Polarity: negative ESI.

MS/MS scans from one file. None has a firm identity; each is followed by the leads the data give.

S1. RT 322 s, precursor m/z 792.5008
Tall (over 25%): 682.487; 712.498
Medium (5 to 25%): 73.041 [C2H5N2O-]; 130.062 [C4H8N3O2-]; 235.182 [C14H23N2O-]; 252.209 [C14H26N3O-]; 270.219 [C14H28N3O2-]; 384.262 [C18H34N5O4-]; 414.272 [C19H36N5O5-]
Interpretation: Likely formula C37H71N7O9 ([M+Cl]-, ion C37H71ClN7O9-). Another ion of the same compound would help confirm this. Estimated probability 0.81.

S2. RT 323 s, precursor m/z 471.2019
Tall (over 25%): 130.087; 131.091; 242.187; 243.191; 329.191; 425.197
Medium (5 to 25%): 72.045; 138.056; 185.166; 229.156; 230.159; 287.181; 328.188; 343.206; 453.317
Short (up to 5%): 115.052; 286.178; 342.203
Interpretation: Tentative composition C26H31O8-. A better scan would help confirm this.

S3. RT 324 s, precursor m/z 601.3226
Tall (over 25%): 187.098 [C9H15O4-]; 601.321 [C30H49O12- (precursor)]
Medium (5 to 25%): 125.097 [C8H13O-]; 261.134 [C12H21O6-]; 431.228 [C21H35O9-]
Interpretation: Tentative composition C30H49O12-.

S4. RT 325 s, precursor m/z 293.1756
Tall (over 25%): 193.160 [C13H21O-]; 249.186 [C16H25O2- (loss of CO2)]; 293.176 [C17H25O4- (precursor)]
Medium (5 to 25%): 136.089 [C9H12O-•]; 192.116 [C12H16O2-•]
Interpretation: Likely formula C17H26O4 ([M-H]-, ion C17H25O4-). Estimated probability 0.82.

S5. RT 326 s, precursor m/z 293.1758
Tall (over 25%): 193.160 [C13H21O-]; 249.186 [C16H25O2- (loss of CO2)]; 293.176 [C17H25O4- (precursor)]
Medium (5 to 25%): 136.089 [C9H12O-•]; 192.116 [C12H16O2-•]
Interpretation: Likely formula C17H26O4 ([M-H]-, ion C17H25O4-). Estimated probability 0.82.

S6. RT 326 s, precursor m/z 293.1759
Tall (over 25%): 193.160 [C13H21O-]; 249.186 [C16H25O2- (loss of CO2)]; 293.176 [C17H25O4- (precursor)]
Medium (5 to 25%): 136.089 [C9H12O-•]; 192.116 [C12H16O2-•]
Interpretation: Likely formula C17H26O4 ([M-H]-, ion C17H25O4-). Estimated probability 0.82.

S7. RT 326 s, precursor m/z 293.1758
Tall (over 25%): 193.160 [C13H21O-]; 249.186 [C16H25O2- (loss of CO2)]; 293.176 [C17H25O4- (precursor)]
Medium (5 to 25%): 136.090 [C9H12O-•]; 192.116 [C12H16O2-•]
Interpretation: Likely formula C17H26O4 ([M-H]-, ion C17H25O4-). Estimated probability 0.82.

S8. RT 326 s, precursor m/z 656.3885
Tall (over 25%): 61.988; 566.357 [C28H48N5O7- (loss of C3H6O3)]; 610.383 [C30H52N5O8- (loss of CH2O2)]
Medium (5 to 25%): 299.173 [C13H23N4O4-]; 341.219 [C16H29N4O4-]; 580.372 [C29H50N5O7- (loss of C2H4O3)]
Interpretation: Tentative composition C31H54N5O10-. Estimated probability 0.81.

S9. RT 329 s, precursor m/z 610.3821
Tall (over 25%): 610.383 [C30H52N5O8- (precursor)]
Medium (5 to 25%): 88.040 [C3H6NO2-]; 427.220 [C19H31N4O7-]; 580.373 [C29H50N5O7- (loss of CH2O)]
Interpretation: Likely formula C30H53N5O8 ([M-H]-, ion C30H52N5O8-). Estimated probability 0.82.

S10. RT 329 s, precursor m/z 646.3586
Tall (over 25%): 281.162 [C13H21N4O3-]; 299.173 [C13H23N4O4-]; 566.356; 610.383 [C30H52N5O8- (loss of HCl)]; 646.360 [C30H53ClN5O8- (precursor)]
Medium (5 to 25%): 129.067 [C5H9N2O2-]; 151.088 [C8H11N2O-]; 168.114 [C8H14N3O-]; 341.220 [C16H29N4O4-]; 368.194 [C16H26N5O5-]; 424.221 [C19H30N5O6-]; 441.308 [C22H41N4O5-]; 580.372 [C29H50N5O7- (loss of CH3ClO)]
Interpretation: Likely formula C30H53N5O8 ([M+Cl]-, ion C30H53ClN5O8-). Likely class: Peptidomimetics. Estimated probability 0.90.

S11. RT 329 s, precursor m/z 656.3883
Tall (over 25%): 61.988; 168.114 [C8H14N3O-]; 299.172; 566.356 [C28H48N5O7- (loss of C3H6O3)]
Interpretation: Tentative composition C31H54N5O10-. Another ion of the same compound would help confirm this. Estimated probability 0.85.

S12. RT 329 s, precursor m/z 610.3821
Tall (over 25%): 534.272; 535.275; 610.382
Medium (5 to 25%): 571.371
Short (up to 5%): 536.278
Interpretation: Composition C30H52N5O8-; not identified further. A better scan would help confirm this. Some main peaks are unassigned, so the spectrum may be mixed.

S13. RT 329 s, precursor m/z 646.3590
Tall (over 25%): 281.162 [C13H21N4O3-]; 299.173 [C13H23N4O4-]; 566.357; 610.383 [C30H52N5O8- (loss of HCl)]; 646.360 [C30H53ClN5O8- (precursor)]
Medium (5 to 25%): 129.067 [C5H9N2O2-]; 151.088 [C8H11N2O-]; 341.219 [C16H29N4O4-]; 368.194 [C16H26N5O5-]; 424.221; 441.308 [C22H41N4O5-]; 469.340; 580.373 [C29H50N5O7- (loss of CH3ClO)]
Short (up to 5%): 168.114 [C8H14N3O-]; 186.125 [C8H16N3O2-]; 323.209 [C16H27N4O3-]
Interpretation: Likely formula C30H53N5O8 ([M+Cl]-, ion C30H53ClN5O8-). Likely class: Peptidomimetics. Estimated probability 0.90.

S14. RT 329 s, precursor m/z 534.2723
Tall (over 25%): 534.273 [C29H36N5O5- (precursor)]
Medium (5 to 25%): 115.088 [C5H11N2O-]; 131.038 [C8H5NO-•]; 144.046 [C9H6NO-]; 146.061 [C9H8NO-]; 172.041 [C10H6NO2-]; 179.119 [C10H15N2O-]; 189.067 [C10H9N2O2-]; 196.146 [C10H18N3O-]; 214.157 [C10H20N3O2-]; 257.105 [C13H13N4O2-]; 336.136 [C19H18N3O3-]; 343.214 [C19H27N4O2-]; 344.198 [C19H26N3O3-]; 361.225 [C19H29N4O3-]; 403.235 [C21H31N4O4-]
Interpretation: Likely formula C29H37N5O5 ([M-H]-, ion C29H36N5O5-). Estimated probability 0.86.

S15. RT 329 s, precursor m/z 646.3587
Tall (over 25%): 311.223; 534.272 [C25H43ClN2O8-•]; 610.382 [C30H52N5O8- (loss of HCl)]; 646.359 [C30H53ClN5O8- (precursor)]
Medium (5 to 25%): 312.226; 535.275; 571.372 [C28H51N4O8- (loss of C2H2ClN)]; 572.375; 611.386
Short (up to 5%): 315.217 [C17H31O5-]; 612.390
Interpretation: Likely formula C30H53N5O8 ([M+Cl]-, ion C30H53ClN5O8-). Likely class: Peptidomimetics. A better scan would help confirm this. Estimated probability 0.89.
